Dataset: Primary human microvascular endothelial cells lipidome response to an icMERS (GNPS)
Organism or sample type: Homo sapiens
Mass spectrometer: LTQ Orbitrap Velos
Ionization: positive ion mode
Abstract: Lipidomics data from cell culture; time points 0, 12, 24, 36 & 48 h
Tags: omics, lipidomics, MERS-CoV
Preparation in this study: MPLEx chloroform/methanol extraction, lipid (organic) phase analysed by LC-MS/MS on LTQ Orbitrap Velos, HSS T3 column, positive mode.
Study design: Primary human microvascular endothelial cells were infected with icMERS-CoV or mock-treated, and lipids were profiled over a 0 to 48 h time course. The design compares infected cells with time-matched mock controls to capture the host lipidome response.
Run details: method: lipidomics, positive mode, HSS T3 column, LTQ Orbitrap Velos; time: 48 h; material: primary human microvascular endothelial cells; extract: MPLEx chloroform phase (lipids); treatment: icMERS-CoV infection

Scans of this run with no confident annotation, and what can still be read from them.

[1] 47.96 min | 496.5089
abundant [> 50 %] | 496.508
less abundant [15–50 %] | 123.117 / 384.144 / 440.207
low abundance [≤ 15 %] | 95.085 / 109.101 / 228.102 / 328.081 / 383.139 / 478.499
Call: Fragments with one fitting formula: 123.117 C9H15+, 109.101 C8H13+, 95.085 C7H11+. No formula scored well. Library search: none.

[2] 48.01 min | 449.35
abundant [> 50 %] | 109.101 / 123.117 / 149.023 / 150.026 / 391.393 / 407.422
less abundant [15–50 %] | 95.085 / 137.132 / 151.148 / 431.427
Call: Fragments with one fitting formula: 151.148 C11H19+, 137.132 C10H17+, 123.117 C9H15+, 109.101 C8H13+, 95.085 C7H11+. No formula scored well. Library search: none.

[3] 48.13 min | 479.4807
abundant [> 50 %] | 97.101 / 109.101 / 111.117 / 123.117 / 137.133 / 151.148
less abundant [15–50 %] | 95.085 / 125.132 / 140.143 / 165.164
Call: Fragments with one fitting formula: 151.148 C11H19+, 137.133 C10H17+, 125.132 C9H17+, 123.117 C9H15+, 111.117 C8H15+, 109.101 C8H13+, 97.101 C7H13+, 95.085 C7H11+. No formula scored well. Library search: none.

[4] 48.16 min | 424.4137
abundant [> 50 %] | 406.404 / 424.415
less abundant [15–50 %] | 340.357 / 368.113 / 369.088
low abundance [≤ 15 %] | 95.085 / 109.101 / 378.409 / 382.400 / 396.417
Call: Fragments with one fitting formula: 109.101 C8H13+, 95.085 C7H11+. No formula scored well. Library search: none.

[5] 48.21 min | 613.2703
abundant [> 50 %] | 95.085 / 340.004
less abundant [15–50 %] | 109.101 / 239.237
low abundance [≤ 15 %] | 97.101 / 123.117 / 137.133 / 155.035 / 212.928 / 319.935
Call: Fragments with one fitting formula: 137.133 C10H17+, 123.117 C9H15+, 109.101 C8H13+, 97.101 C7H13+, 95.085 C7H11+. No formula scored well. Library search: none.

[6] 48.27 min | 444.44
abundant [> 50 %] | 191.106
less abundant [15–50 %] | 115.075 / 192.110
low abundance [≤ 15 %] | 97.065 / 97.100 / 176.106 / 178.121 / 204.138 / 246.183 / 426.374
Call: Fragments with one fitting formula: 97.100 C7H13+. No formula scored well. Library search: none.

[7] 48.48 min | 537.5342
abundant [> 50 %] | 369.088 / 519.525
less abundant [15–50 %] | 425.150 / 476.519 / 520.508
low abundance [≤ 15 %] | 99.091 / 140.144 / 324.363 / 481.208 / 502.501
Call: Fragments with one fitting formula: 140.144 C9H18N+, 99.091 C5H11N2+. No formula scored well. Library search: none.

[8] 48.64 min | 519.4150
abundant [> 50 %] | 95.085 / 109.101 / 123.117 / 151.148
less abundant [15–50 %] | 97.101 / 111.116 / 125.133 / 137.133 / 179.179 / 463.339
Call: Fragments with one fitting formula: 151.148 C11H19+, 137.133 C10H17+, 123.117 C9H15+, 111.116 C8H15+, 109.101 C8H13+, 97.101 C7H13+, 95.085 C7H11+. No formula scored well. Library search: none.

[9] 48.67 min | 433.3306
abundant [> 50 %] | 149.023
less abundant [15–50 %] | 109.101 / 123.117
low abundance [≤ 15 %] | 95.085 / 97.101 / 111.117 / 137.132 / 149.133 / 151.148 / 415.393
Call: Fragments with one fitting formula: 151.148 C11H19+, 149.133 C11H17+, 137.132 C10H17+, 123.117 C9H15+, 111.117 C8H15+, 109.101 C8H13+, 97.101 C7H13+, 95.085 C7H11+. No formula scored well. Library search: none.

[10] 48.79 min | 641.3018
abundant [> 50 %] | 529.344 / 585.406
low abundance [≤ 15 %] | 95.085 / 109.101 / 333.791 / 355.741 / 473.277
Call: Fragments with one fitting formula: 109.101 C8H13+, 95.085 C7H11+. No formula scored well. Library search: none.

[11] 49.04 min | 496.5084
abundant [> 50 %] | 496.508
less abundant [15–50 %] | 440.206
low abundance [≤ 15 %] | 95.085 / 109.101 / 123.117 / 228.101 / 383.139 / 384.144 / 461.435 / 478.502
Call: Fragments with one fitting formula: 123.117 C9H15+, 109.101 C8H13+, 95.085 C7H11+. No formula scored well. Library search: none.

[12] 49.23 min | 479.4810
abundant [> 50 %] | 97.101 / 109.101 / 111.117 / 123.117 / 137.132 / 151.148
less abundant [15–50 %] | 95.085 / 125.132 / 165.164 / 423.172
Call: Fragments with one fitting formula: 151.148 C11H19+, 137.132 C10H17+, 125.132 C9H17+, 123.117 C9H15+, 111.117 C8H15+, 109.101 C8H13+, 97.101 C7H13+, 95.085 C7H11+. No formula scored well. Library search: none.

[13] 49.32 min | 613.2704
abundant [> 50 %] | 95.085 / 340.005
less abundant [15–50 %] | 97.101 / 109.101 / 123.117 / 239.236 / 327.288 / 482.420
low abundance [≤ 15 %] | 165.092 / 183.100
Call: Fragments with one fitting formula: 123.117 C9H15+, 109.101 C8H13+, 97.101 C7H13+, 95.085 C7H11+. No formula scored well. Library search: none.

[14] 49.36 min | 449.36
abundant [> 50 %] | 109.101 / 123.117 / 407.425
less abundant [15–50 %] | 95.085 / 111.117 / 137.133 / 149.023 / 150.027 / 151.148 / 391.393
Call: Fragments with one fitting formula: 151.148 C11H19+, 137.133 C10H17+, 123.117 C9H15+, 111.117 C8H15+, 109.101 C8H13+, 95.085 C7H11+. No formula scored well. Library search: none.

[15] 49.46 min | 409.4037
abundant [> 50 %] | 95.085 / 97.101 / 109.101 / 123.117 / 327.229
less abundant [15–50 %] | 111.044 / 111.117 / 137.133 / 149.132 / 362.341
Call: Fragments with one fitting formula: 149.132 C11H17+, 137.133 C10H17+, 123.117 C9H15+, 111.117 C8H15+, 109.101 C8H13+, 97.101 C7H13+, 95.085 C7H11+. No formula scored well. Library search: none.

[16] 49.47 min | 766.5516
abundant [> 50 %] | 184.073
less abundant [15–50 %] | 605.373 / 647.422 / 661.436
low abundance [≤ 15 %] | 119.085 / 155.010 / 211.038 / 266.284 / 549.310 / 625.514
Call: Fragments with one fitting formula: 119.085 C9H11+. No formula scored well. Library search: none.

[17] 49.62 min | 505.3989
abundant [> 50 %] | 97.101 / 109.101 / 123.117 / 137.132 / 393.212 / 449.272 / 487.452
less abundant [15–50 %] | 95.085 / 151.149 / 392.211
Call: Fragments with one fitting formula: 151.149 C11H19+, 137.132 C10H17+, 123.117 C9H15+, 109.101 C8H13+, 97.101 C7H13+, 95.085 C7H11+. No formula scored well. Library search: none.

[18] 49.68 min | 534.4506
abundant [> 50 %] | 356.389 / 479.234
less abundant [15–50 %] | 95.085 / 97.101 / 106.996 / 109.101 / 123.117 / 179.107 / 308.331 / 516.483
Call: Fragments with one fitting formula: 123.117 C9H15+, 109.101 C8H13+, 97.101 C7H13+, 95.085 C7H11+. No formula scored well. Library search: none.

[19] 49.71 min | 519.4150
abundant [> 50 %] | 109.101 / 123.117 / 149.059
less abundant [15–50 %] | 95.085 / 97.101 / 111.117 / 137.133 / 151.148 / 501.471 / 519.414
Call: Fragments with one fitting formula: 151.148 C11H19+, 137.133 C10H17+, 123.117 C9H15+, 111.117 C8H15+, 109.101 C8H13+, 97.101 C7H13+, 95.085 C7H11+. No formula scored well. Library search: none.

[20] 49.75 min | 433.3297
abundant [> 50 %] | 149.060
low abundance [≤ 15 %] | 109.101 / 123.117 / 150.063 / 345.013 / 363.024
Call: Fragments with one fitting formula: 123.117 C9H15+. No formula scored well. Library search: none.

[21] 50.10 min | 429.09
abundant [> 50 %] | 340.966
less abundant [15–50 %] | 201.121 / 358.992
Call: Likely siloxane background ion. This scan alone may not settle the call.

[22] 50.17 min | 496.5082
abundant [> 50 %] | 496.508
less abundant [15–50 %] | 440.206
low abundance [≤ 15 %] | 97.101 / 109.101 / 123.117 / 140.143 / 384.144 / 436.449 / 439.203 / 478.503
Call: Fragments with one fitting formula: 140.143 C9H18N+, 123.117 C9H15+, 109.101 C8H13+, 97.101 C7H13+. No formula scored well. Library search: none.

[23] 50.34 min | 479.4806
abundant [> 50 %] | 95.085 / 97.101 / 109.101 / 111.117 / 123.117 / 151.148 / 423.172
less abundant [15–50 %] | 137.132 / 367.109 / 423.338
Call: Fragments with one fitting formula: 151.148 C11H19+, 137.132 C10H17+, 123.117 C9H15+, 111.117 C8H15+, 109.101 C8H13+, 97.101 C7H13+, 95.085 C7H11+. No formula scored well. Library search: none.

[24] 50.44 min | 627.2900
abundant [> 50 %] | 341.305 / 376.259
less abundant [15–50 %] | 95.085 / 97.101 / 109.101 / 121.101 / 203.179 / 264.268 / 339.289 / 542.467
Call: Fragments with one fitting formula: 121.101 C9H13+, 109.101 C8H13+, 97.101 C7H13+, 95.085 C7H11+. No formula scored well. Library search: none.

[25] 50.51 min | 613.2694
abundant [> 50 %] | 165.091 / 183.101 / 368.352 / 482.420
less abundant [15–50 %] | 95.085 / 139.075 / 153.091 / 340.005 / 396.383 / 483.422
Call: Fragments with one fitting formula: 95.085 C7H11+. No formula scored well. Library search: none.

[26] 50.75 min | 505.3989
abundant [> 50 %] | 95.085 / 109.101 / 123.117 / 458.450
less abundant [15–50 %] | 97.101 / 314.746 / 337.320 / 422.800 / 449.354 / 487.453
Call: Fragments with one fitting formula: 123.117 C9H15+, 109.101 C8H13+, 97.101 C7H13+, 95.085 C7H11+. No formula scored well. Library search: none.

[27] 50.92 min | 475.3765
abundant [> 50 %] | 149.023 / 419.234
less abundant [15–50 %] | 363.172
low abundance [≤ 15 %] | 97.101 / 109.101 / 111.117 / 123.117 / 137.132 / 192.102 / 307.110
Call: Fragments with one fitting formula: 137.132 C10H17+, 123.117 C9H15+, 111.117 C8H15+, 109.101 C8H13+, 97.101 C7H13+. No formula scored well. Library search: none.

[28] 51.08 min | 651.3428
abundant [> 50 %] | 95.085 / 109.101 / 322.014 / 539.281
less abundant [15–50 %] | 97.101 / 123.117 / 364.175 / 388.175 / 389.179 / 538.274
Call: Fragments with one fitting formula: 123.117 C9H15+, 109.101 C8H13+, 97.101 C7H13+, 95.085 C7H11+. No formula scored well. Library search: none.

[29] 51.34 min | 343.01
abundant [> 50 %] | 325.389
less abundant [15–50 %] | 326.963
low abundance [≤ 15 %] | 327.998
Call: Likely inorganic or metal-containing ion. This scan alone may not settle the call.

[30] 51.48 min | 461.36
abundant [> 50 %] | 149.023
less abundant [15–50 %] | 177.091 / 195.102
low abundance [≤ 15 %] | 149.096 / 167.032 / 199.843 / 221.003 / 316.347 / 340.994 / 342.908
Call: Fragments with one fitting formula: 149.096 C10H13O+. No formula scored well. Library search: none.
